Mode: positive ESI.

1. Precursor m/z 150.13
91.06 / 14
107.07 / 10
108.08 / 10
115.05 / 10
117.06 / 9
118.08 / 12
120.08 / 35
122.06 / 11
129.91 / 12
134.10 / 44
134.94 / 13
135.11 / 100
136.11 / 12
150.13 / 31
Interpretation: Composition C10H16N+; not identified further. Eluted at 3.5 min.

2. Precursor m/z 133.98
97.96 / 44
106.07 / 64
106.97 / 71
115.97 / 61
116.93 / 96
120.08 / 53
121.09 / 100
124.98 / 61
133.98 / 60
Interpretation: Likely inorganic or metal-containing ion. Eluted at 3.0 min.

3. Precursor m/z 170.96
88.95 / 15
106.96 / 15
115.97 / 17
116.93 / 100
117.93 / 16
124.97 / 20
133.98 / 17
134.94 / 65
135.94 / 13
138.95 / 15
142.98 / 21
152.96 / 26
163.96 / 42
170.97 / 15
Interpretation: Likely inorganic or metal-containing ion. This scan alone may not settle the call. Eluted at 2.4 min.

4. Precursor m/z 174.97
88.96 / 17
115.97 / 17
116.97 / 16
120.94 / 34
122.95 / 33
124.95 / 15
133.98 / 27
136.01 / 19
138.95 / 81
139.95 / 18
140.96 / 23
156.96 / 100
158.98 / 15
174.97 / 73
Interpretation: Likely inorganic or metal-containing ion. Eluted at 2.5 min.

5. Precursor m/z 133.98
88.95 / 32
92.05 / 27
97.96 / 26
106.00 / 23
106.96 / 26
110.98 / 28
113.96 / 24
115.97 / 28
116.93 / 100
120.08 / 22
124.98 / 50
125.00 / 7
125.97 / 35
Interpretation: Likely inorganic or metal-containing ion. Eluted at 3.5 min.

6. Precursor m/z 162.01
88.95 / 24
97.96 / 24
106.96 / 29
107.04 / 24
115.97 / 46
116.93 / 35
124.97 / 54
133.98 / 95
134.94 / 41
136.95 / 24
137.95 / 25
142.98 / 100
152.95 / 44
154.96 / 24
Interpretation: Likely inorganic or metal-containing ion. Eluted at 2.3 min.

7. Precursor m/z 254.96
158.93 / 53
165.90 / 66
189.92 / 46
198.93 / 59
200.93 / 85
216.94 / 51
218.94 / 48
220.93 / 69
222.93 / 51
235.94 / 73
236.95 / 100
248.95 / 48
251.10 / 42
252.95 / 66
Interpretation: Likely inorganic or metal-containing ion. Eluted at 2.5 min.

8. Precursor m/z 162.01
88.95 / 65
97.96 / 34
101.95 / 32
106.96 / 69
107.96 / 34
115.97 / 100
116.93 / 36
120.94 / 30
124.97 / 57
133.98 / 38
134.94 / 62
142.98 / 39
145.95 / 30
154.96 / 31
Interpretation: Likely inorganic or metal-containing ion. Eluted at 2.6 min.

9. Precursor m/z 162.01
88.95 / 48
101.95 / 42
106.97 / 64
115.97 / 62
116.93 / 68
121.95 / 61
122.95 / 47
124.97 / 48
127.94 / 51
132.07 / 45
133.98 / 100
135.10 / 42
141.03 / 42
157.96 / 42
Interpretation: Likely inorganic or metal-containing ion. Eluted at 3.9 min.

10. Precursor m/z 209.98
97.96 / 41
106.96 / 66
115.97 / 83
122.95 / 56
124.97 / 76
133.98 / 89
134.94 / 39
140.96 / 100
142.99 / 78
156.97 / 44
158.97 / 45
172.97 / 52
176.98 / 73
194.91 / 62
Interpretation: Likely inorganic or metal-containing ion. Eluted at 2.3 min.

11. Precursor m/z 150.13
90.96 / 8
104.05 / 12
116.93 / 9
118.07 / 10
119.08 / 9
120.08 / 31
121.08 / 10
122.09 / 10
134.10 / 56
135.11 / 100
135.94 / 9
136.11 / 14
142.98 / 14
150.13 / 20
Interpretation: Best ion formula, uncertain: C10H16N+. This scan alone may not settle the call. Eluted at 3.6 min.

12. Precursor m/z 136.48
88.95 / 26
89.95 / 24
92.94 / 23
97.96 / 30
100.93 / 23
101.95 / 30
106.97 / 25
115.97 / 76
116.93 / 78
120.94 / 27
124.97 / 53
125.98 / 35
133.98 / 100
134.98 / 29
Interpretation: Likely inorganic or metal-containing ion. Eluted at 2.4 min.

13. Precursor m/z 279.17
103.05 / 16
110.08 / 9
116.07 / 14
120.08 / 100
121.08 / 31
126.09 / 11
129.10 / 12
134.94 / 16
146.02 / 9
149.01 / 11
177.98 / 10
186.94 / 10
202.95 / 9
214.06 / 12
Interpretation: Best ion formula, uncertain: C15H23N2O3+. Likely class: Carboxylic acids and derivatives. Eluted at 3.2 min.

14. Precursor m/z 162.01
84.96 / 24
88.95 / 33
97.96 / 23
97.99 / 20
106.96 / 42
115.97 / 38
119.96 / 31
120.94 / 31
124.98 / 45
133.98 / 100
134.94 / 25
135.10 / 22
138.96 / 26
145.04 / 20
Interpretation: Likely inorganic or metal-containing ion. Eluted at 2.4 min.

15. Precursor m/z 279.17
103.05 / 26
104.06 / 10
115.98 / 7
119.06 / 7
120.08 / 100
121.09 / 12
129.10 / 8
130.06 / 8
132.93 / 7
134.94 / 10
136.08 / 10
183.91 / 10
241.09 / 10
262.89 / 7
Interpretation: Likely formula C15H22N2O3 ([M+H]+, ion C15H23N2O3+). This scan alone may not settle the call. Eluted at 3.0 min.

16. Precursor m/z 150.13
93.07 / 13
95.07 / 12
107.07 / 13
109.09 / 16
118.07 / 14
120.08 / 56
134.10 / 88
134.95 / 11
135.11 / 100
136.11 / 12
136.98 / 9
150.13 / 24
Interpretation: Composition C10H16N+; not identified further. This scan alone may not settle the call. Eluted at 2.9 min.

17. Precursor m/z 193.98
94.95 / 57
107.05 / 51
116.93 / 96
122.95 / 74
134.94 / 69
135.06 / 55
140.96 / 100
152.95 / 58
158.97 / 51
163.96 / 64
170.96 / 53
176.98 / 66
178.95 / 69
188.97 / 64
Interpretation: Likely inorganic or metal-containing ion. Eluted at 2.4 min.

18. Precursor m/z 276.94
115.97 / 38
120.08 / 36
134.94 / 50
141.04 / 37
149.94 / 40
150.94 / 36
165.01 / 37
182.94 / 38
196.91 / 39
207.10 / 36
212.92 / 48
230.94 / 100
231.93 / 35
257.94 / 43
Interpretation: Likely inorganic or metal-containing ion. Eluted at 2.5 min.

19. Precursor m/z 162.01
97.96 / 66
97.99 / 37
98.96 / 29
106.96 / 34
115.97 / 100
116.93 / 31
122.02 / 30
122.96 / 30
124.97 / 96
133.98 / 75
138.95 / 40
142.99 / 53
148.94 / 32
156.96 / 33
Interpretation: Likely inorganic or metal-containing ion. Eluted at 2.6 min.

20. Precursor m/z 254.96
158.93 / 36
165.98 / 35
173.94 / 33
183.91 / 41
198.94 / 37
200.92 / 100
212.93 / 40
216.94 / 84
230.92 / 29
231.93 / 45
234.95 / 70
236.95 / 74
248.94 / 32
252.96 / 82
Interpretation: Likely inorganic or metal-containing ion. Eluted at 2.4 min.

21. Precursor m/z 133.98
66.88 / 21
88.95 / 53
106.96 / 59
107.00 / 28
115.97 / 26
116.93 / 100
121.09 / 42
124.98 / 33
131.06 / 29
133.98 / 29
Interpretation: Likely inorganic or metal-containing ion. Eluted at 3.3 min.

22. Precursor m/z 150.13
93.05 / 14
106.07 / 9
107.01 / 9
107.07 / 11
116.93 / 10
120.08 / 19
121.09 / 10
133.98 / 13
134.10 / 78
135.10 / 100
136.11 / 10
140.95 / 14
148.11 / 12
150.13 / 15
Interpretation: Best ion formula, uncertain: C10H16N+. This scan alone may not settle the call. Eluted at 3.7 min.

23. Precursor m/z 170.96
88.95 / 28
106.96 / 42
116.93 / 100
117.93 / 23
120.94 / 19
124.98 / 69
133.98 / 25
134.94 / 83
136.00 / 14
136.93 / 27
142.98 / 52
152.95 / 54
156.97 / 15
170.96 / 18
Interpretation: Likely inorganic or metal-containing ion. Eluted at 2.4 min.

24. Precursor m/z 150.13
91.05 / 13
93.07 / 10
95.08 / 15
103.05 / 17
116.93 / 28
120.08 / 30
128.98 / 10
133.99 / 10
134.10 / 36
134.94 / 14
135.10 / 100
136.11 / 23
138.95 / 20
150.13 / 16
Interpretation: Best ion formula, uncertain: C10H16N+. Eluted at 2.7 min.

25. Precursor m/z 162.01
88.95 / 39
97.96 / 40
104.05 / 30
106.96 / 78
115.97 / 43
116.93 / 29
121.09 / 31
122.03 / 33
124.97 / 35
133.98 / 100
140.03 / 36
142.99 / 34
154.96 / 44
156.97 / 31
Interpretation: Likely inorganic or metal-containing ion. Eluted at 3.9 min.

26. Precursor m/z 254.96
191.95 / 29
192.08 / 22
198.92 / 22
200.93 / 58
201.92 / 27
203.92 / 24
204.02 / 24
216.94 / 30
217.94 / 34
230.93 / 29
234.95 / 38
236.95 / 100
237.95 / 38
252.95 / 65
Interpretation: Likely inorganic or metal-containing ion. Eluted at 2.5 min.

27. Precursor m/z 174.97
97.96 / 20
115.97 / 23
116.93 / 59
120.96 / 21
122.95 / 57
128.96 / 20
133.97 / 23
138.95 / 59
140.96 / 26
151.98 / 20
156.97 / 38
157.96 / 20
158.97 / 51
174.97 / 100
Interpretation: Likely inorganic or metal-containing ion. Eluted at 2.6 min.

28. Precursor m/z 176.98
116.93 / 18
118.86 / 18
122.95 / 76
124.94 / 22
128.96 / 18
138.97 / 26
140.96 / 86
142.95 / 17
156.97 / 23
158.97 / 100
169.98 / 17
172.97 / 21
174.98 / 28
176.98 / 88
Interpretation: Likely inorganic or metal-containing ion. Eluted at 2.3 min.

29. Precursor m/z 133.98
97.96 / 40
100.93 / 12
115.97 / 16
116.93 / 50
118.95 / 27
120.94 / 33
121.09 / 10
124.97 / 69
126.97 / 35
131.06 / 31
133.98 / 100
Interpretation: Likely inorganic or metal-containing ion. Eluted at 3.4 min.

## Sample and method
Species: Homo sapiens
Instrument: maXis
Preparation in this study: Sputum extracted sequentially with ethyl acetate then methanol, dried, redissolved in methanol. Bruker maXis qTOF, water/acetonitrile gradient with 0.1% formic acid, positive mode data-dependent MS/MS.
Run details: clinical group: cystic fibrosis; method: maXis qTOF, positive mode; material: sputum; extract: ethyl acetate then methanol
Project: 4y longitudinal
MassIVE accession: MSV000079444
